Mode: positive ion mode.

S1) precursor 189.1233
Abundant (> 30 %)	132.1017 [C6H14NO2+] 143.1187 [C7H15N2O+] 189.1229 [C8H17N2O3+ precursor]
Less abundant (5–30 %)	86.0985 118.0875 [C5H12NO2+] 171.1115
Low abundance (≤ 5 %)	75.0569 100.9911 133.1068 143.9998 144.1234 161.0099 162.9688
What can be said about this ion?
Likely formula C8H16N2O3 ([M+H]+, ion C8H17N2O3+). Class: Carboxylic acids and derivatives. This scan alone may not settle the call. (p = 0.91). Observed at 1.3 min.
Possible structures for C8H16N2O3 [M+H]+ (probability): Gly-Leu, CC(C)CC(NC(=O)CN)C(=O)O: 0.30; Gly-Ile, CCC(C)C(NC(=O)CN)C(=O)O: 0.16; 2-[(2-aminoacetyl)amino]-2-ethylbutanoic acid, CCC(CC)(NC(=O)CN)C(=O)O: 0.03; not listed: 0.51

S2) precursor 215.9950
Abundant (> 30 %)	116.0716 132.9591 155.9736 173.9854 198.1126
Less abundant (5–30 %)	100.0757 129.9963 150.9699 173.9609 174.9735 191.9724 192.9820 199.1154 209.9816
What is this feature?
Likely inorganic or metal-containing ion. This scan alone may not settle the call. (p = 0.78). Observed at 1.4 min.

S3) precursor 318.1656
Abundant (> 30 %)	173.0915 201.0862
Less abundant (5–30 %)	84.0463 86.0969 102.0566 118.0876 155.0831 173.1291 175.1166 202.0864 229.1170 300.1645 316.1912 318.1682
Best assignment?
Ion formula C13H24N3O6+; adduct and structure open. This scan alone may not settle the call. Observed at 1.6 min.

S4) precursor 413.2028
Abundant (> 30 %)	187.1075 [C8H15N2O3+] 199.1071 413.2026 [C18H29N4O7+ precursor]
Less abundant (5–30 %)	188.1087 209.0913 227.0996 [C5H15N4O6+] 411.2033
Low abundance (≤ 5 %)	141.0998 169.0882 181.0934 227.0707 [C14H11O3+] 228.1031 260.1439 339.2149
Annotation?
Likely formula C18H28N4O7 ([M+H]+, ion C18H29N4O7+). This scan alone may not settle the call. (p = 0.91). Observed at 1.6 min.
Possible structures for C18H28N4O7 [M+H]+ (probability): CC(NC(=O)C1CCCN1C(=O)C(CCC(=O)O)NC(=O)C1CCCN1)C(=O)O (in silico): 0.15; not listed: 0.85

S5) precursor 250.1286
Abundant (> 30 %)	126.0560 [C6H8NO2+] 144.0651 [C6H10NO3+] 204.0866 [C8H14NO5+]
Less abundant (5–30 %)	84.0456 [C4H6NO+] 84.0810 [C5H10N+] 86.0969 [C5H12N+] 129.1052 130.0903 138.0548 [C7H8NO2+] 186.0767 [C8H12NO4+] 205.0905 241.1238 242.1475 243.1386
Best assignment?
Likely formula C10H19NO6 ([M+H]+, ion C10H20NO6+). This scan alone may not settle the call. (p = 0.81). Observed at 1.6 min.
Possible structures for C10H19NO6 [M+H]+ (probability): CCOC1OC(CO)C(O)C(O)C1NC(C)=O: 0.17; COC1OC(CO)C(O)C(OC)C1NC(C)=O: 0.08; not listed: 0.75

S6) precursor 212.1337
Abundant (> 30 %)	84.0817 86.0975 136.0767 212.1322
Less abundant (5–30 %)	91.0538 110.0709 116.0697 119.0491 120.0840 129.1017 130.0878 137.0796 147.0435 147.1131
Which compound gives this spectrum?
Unknown. Observed at 1.6 min.

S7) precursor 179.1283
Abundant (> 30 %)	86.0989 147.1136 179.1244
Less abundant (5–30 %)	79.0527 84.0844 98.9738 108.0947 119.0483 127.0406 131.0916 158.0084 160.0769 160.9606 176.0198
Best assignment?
Fragments with one fitting formula: 147.1136 C6H15N2O2+. Observed at 1.7 min.

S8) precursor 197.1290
Abundant (> 30 %)	120.0810 [C8H10N+] 147.1132 [C6H15N2O2+] 155.9747 173.9858 197.1288 [C10H17N2O2+ precursor]
Less abundant (5–30 %)	84.0840 121.0852 129.1031 [C6H13N2O+] 130.0862 [C6H12NO2+] 132.0810 [C9H10N+] 132.9577 142.9547 170.0585 187.0982
Which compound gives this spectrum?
Likely formula C10H16N2O2 ([M+H]+, ion C10H17N2O2+). This scan alone may not settle the call. (p = 0.81). Observed at 1.7 min.

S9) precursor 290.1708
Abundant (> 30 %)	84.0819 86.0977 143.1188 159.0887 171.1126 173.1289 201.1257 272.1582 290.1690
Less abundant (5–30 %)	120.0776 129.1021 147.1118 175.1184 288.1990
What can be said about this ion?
Fragments with one fitting formula: 143.1188 C7H15N2O+. Observed at 1.7 min.

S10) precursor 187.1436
Abundant (> 30 %)	86.0972 [C5H12N+] 147.1105 187.1454 [C9H19N2O2+ precursor]
Less abundant (5–30 %)	84.0812 [C5H10N+] 129.1032 [C6H13N2O+] 130.0881 158.0168 158.0988 163.0216 174.1333 175.1151 176.1176 179.1305 181.0267
Identity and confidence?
Best ion formula, uncertain: C9H19N2O2+. Class: Carboxylic acids and derivatives. (p = 0.55). Observed at 1.8 min.

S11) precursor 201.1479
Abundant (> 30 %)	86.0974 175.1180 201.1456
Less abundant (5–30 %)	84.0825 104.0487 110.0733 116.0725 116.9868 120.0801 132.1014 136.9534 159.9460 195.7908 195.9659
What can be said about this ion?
Unassigned. Observed at 1.9 min.

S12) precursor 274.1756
Abundant (> 30 %)	86.0982 129.1028 [C6H13N2O+] 132.1019 [C6H14NO2+] 143.0831 157.0983 [C7H13N2O2+] 274.1760 [C12H24N3O4+ precursor]
Less abundant (5–30 %)	84.0812 [C5H10N+] 115.0893 118.0879 120.0817 [C8H10N+] 133.0313 136.0762 [C8H10NO+] 147.1113 203.1410
What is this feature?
Likely formula C12H23N3O4 ([M+H]+, ion C12H24N3O4+). This scan alone may not settle the call. (p = 0.89). Observed at 1.9 min.
Possible structures for C12H23N3O4 [M+H]+ (probability): Ala-Ala-Leu, CC(C)CC(NC(=O)C(C)NC(=O)C(C)N)C(=O)O: 0.31; Ala-Ala-Ile, CCC(C)C(NC(=O)C(C)NC(=O)C(C)N)C(=O)O: 0.06; not listed: 0.63

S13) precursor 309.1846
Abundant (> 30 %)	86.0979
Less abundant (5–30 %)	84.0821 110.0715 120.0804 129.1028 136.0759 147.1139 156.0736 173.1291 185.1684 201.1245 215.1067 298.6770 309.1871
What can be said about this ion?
Fragments with one fitting formula: 173.1291 C8H17N2O2+, 129.1028 C6H13N2O+, 120.0804 C8H10N+, 110.0715 C5H8N3+. Observed at 2.0 min.

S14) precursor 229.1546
Abundant (> 30 %)	86.0972 [C5H12N+] 116.0709 [C5H10NO2+] 229.1547 [C11H21N2O3+ precursor]
Low abundance (≤ 5 %)	84.0818 117.0750 129.1028 [C6H13N2O+] 132.1031 211.1213
Annotation?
Tentatively H-Ile-Pro-OH, CCC(C)C(N)C(=O)N1CCCC1C(=O)O or a related isomer (C11H20N2O3, [M+H]+). Class: Carboxylic acids and derivatives. (p = 0.51). Observed at 2.0 min.
Possible structures for C11H20N2O3 [M+H]+ (probability): H-Ile-Pro-OH, CCC(C)C(N)C(=O)N1CCCC1C(=O)O: 0.18; Leucylproline, CC(C)CC(N)C(=O)N1CCCC1C(=O)O: 0.14; not listed: 0.68

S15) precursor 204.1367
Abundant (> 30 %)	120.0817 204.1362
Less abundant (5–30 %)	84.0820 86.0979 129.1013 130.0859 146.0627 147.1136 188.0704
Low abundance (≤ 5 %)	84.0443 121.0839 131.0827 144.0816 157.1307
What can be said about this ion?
Fragments with one fitting formula: 147.1136 C6H15N2O2+. Observed at 2.0 min.

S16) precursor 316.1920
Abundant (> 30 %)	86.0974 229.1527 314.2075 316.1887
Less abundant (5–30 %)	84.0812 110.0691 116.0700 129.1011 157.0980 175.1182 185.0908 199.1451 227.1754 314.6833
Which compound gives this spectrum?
Fragments with one fitting formula: 86.0974 C5H12N+, 84.0812 C5H10N+. Observed at 2.0 min.

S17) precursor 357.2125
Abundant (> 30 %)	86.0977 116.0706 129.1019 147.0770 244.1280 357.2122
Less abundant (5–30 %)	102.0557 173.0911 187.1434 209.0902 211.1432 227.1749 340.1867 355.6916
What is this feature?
Losses from the precursor: NH3 to 340.1867. Fragments with one fitting formula: 147.0770 C5H11N2O3+, 116.0706 C5H10NO2+, 102.0557 C4H8NO2+. Observed at 2.0 min.

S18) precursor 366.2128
Abundant (> 30 %)	110.0722 [C5H8N3+] 229.1551 [C11H21N2O3+] 366.2127 [C17H28N5O4+ precursor]
Less abundant (5–30 %)	86.0969 [C5H12N+] 116.0706 [C5H10NO2+] 120.0802 [C8H10N+] 129.1006 136.0776 230.1564 235.1184 245.1317 249.1598 [C14H21N2O2+] 253.1232 364.2055
What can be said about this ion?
Likely formula C17H27N5O4 ([M+H]+, ion C17H28N5O4+). (p = 0.90). Observed at 2.0 min.
Possible structures for C17H27N5O4 [M+H]+ (probability): CCC(C)C(NC(=O)C1CCCN1C(=O)C(N)Cc1cnc[nH]1)C(=O)O: 0.14; CC(C)CC(NC(=O)C1CCCN1C(=O)C(N)Cc1cnc[nH]1)C(=O)O: 0.12; not listed: 0.74

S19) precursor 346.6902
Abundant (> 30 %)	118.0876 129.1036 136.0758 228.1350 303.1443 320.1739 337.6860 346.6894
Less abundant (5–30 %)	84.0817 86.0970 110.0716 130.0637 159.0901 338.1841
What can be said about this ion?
Fragments with one fitting formula: 110.0716 C5H8N3+, 86.0970 C5H12N+, 84.0817 C5H10N+. Observed at 2.0 min.

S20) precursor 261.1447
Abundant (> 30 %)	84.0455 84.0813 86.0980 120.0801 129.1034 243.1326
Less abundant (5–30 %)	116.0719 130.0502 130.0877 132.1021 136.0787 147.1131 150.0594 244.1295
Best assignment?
Losses from the precursor: C5H7NO3 to 132.1021, C5H8O4 to 129.1034. Fragments with one fitting formula: 147.1131 C6H15N2O2+, 130.0502 C5H8NO3+, 129.1034 C6H13N2O+, 84.0813 C5H10N+. Observed at 2.0 min.

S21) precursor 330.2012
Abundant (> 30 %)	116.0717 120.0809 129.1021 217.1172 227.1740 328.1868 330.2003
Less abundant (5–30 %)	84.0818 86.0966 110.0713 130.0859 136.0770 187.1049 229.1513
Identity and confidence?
Fragments with one fitting formula: 120.0809 C8H10N+, 116.0717 C5H10NO2+, 110.0713 C5H8N3+, 86.0966 C5H12N+, 84.0818 C5H10N+. Observed at 2.0 min.

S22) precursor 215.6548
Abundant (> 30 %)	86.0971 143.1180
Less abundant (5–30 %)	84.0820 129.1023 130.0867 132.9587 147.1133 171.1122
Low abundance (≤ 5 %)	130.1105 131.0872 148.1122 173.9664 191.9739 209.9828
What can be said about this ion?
Unassigned. Observed at 2.1 min.

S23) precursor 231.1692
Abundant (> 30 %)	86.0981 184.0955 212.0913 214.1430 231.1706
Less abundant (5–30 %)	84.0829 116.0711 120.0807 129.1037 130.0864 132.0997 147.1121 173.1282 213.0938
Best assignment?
Best ion formula, uncertain: C11H23N2O3+. This scan alone may not settle the call. Observed at 2.1 min.

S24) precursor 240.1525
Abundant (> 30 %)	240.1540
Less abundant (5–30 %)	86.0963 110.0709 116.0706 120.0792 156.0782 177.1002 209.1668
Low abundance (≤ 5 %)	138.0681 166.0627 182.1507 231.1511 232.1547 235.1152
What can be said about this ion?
Fragments with one fitting formula: 110.0709 C5H8N3+, 86.0963 C5H12N+. Observed at 2.1 min.

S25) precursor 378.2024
Abundant (> 30 %)	136.0760 [C8H10NO+] 263.1387 [C14H19N2O3+] 279.1342 [C14H19N2O4+] 378.2018 [C19H28N3O5+ precursor]
Less abundant (5–30 %)	86.0979 116.0706 [C5H10NO2+] 235.1429 246.1108 264.1420 280.1371
Low abundance (≤ 5 %)	217.1339 [C13H17N2O+] 218.1165 376.1960 376.2167
What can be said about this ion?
Tentatively Val-Tyr-Pro, CC(C)C(N)C(=O)NC(Cc1ccc(O)cc1)C(=O)N1CCCC1C(=O)O or a related isomer (C19H27N3O5, [M+H]+). Class: Carboxylic acids and derivatives. (p = 0.52). Observed at 2.1 min.
Possible structures for C19H27N3O5 [M+H]+ (probability): Val-Tyr-Pro, CC(C)C(N)C(=O)NC(Cc1ccc(O)cc1)C(=O)N1CCCC1C(=O)O: 0.13; NCCCCC(=O)NC(Cc1ccc(O)cc1)C(=O)N1CCCC1C(=O)O (in silico): 0.11; Tyr-Val-Pro, CC(C)C(NC(=O)C(N)Cc1ccc(O)cc1)C(=O)N1CCCC1C(=O)O: 0.07; not listed: 0.69

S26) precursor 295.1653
Abundant (> 30 %)	136.0763 [C8H10NO+] 295.1663 [C15H23N2O4+ precursor]
Less abundant (5–30 %)	86.0975 [C5H12N+] 119.0506 120.0810 [C8H10N+] 137.0794 147.1129 [C6H15N2O2+] 166.0866 [C9H12NO2+] 173.1267
Low abundance (≤ 5 %)	84.0810 [C5H10N+] 110.0726 116.0704 [C5H10NO2+] 132.1018 [C6H14NO2+] 201.1226
Identity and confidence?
Likely H-Tyr-Leu-OH, CC(C)CC(NC(=O)C(N)Cc1ccc(O)cc1)C(=O)O or a close isomer (C15H22N2O4, [M+H]+). Class: Carboxylic acids and derivatives. (p = 0.81). Observed at 2.1 min.
Possible structures for C15H22N2O4 [M+H]+ (probability): H-Tyr-Ile-OH, CCC(C)C(NC(=O)C(N)Cc1ccc(O)cc1)C(=O)O: 0.14; H-Tyr-Leu-OH, CC(C)CC(NC(=O)C(N)Cc1ccc(O)cc1)C(=O)O: 0.13; not listed: 0.73

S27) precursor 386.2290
Abundant (> 30 %)	386.2282 [C18H32N3O6+ precursor]
Less abundant (5–30 %)	86.0982 110.0722 [C5H8N3+] 129.1020 [C6H13N2O+] 136.0766 [C8H10NO+] 143.1177 [C7H15N2O+] 156.0763 [C6H10N3O2+] 171.1104 197.1301 [C10H17N2O2+] 217.1187 [C9H17N2O4+] 219.1328 229.1545 [C11H21N2O3+] 270.1817 [C13H24N3O3+] 340.2242 [C17H30N3O4+]
Annotation?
Best ion formula, uncertain: C18H32N3O6+. This scan alone may not settle the call. (p = 0.80). Observed at 2.1 min.

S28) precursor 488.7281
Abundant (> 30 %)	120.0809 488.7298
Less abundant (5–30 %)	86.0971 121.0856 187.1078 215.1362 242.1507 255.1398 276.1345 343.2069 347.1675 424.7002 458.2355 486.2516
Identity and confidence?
Fragments with one fitting formula: 120.0809 C8H10N+, 86.0971 C5H12N+. Observed at 2.1 min.

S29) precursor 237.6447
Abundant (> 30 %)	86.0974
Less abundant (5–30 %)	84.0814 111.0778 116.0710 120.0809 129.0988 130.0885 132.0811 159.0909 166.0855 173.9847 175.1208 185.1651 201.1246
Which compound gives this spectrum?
Unknown. Observed at 2.1 min.

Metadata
Source: Mus musculus
Mass spectrometer: maXis
Sample metadata: method: reverse phase C18, ESI positive, maXis Impact HD; strain: C57Bl/6; time: 11 months; health: NASH, obesity, HCC; treatment: high-fat diet; antibiotics: none; material: feces; extract: ethanol-water (9:1); genotype: wild type
Title: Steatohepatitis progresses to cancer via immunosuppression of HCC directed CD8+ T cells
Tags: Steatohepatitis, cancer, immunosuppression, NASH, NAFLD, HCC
